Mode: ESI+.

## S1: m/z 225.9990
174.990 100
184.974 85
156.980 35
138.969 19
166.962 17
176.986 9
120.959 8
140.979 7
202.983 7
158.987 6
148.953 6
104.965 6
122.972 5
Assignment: Likely inorganic or metal-containing ion. Confidence 0.80. Elutes at 2.6 min.

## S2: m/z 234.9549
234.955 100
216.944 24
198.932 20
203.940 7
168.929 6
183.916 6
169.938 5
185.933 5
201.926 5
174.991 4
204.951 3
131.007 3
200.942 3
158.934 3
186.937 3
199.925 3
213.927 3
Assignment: Likely inorganic or metal-containing ion. Confidence 0.80. Elutes at 2.7 min.

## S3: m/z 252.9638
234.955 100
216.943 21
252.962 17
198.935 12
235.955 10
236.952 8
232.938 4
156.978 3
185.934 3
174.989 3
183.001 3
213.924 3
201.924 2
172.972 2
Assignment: Likely inorganic or metal-containing ion. Confidence 0.80. Elutes at 2.7 min.

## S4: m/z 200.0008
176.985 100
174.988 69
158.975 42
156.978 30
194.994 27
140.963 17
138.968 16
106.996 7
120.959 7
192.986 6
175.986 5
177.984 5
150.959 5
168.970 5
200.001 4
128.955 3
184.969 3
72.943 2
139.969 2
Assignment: Likely inorganic or metal-containing ion. Confidence 0.80. Elutes at 2.8 min.

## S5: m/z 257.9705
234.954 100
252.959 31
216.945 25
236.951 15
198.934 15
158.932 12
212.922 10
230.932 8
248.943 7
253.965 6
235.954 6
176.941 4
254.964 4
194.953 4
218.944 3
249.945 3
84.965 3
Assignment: Likely inorganic or metal-containing ion. Confidence 0.80. Elutes at 2.8 min.

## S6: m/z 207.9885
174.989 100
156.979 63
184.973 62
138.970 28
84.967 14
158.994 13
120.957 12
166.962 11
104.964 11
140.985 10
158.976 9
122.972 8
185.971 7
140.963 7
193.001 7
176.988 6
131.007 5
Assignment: Likely inorganic or metal-containing ion. Confidence 0.80. Elutes at 3.0 min.

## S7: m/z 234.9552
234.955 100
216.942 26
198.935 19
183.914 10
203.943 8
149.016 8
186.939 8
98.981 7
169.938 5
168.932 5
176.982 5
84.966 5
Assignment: Likely inorganic or metal-containing ion. Confidence 0.80. Elutes at 3.2 min.

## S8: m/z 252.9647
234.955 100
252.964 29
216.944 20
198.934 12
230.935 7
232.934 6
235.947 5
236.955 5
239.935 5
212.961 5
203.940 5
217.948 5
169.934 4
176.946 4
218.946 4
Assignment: Likely inorganic or metal-containing ion. Confidence 0.80. Elutes at 3.2 min.

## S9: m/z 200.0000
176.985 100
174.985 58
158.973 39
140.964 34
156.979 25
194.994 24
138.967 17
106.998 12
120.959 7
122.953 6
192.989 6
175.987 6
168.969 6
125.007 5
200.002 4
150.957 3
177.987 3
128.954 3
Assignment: Likely inorganic or metal-containing ion. Confidence 0.80. Elutes at 3.3 min.

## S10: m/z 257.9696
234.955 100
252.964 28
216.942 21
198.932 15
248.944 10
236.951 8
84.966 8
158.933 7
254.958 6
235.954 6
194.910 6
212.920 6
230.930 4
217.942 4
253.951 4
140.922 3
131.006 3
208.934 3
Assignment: Likely inorganic or metal-containing ion. Confidence 0.80. Elutes at 3.3 min.

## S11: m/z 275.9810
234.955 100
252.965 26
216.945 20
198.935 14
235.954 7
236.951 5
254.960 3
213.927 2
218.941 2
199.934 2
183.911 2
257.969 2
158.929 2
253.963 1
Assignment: Likely inorganic or metal-containing ion. Confidence 0.80. Elutes at 3.4 min.

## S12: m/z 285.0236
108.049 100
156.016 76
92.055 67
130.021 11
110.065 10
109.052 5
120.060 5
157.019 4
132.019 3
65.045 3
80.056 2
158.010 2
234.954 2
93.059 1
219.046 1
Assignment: Likely Sulfachloropyridazine, Nc1ccc(S(=O)(=O)Nc2ccc(Cl)nn2)cc1 (C10H9ClN4O2S, [M+H]+). Much of the strong signal is not assigned to this ion. Elutes at 3.4 min.

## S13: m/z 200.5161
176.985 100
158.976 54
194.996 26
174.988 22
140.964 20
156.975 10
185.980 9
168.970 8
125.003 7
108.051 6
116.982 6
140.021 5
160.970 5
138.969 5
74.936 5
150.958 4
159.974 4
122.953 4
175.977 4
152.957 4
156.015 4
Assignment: Likely inorganic or metal-containing ion. Confidence 0.80. Elutes at 3.4 min.

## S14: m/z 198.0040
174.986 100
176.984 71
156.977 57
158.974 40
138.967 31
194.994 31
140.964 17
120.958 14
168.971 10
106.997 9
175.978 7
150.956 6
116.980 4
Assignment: Likely inorganic or metal-containing ion. Confidence 0.80. Elutes at 3.5 min.

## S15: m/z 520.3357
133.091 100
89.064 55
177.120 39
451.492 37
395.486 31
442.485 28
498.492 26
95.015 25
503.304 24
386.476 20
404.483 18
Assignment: Tentative composition C22H50NO12+. Much of the strong signal is not assigned to this ion. Elutes at 3.5 min.

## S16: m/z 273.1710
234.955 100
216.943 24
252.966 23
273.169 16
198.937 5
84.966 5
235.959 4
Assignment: Likely inorganic or metal-containing ion. Confidence 0.80. Elutes at 3.6 min.

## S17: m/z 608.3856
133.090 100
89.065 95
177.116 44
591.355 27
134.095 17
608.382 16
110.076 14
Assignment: Tentative composition C26H58NO14+. This scan alone may not settle the call. Elutes at 3.7 min.

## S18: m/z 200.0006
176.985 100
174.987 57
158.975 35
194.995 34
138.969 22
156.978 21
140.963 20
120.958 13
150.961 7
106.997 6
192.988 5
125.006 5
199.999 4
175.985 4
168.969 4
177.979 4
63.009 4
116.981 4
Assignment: Likely inorganic or metal-containing ion. Confidence 0.80. Elutes at 3.8 min.

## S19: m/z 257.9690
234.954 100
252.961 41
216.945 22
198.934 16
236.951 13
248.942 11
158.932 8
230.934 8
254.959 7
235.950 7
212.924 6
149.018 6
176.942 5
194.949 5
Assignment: Likely inorganic or metal-containing ion. Confidence 0.80. Elutes at 3.9 min.

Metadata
Acquired on: impact
Study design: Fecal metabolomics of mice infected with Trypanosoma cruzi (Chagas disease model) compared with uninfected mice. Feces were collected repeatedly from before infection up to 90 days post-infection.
Run type: blank
Method: LC-MS C18 positive ESI, maXis Impact
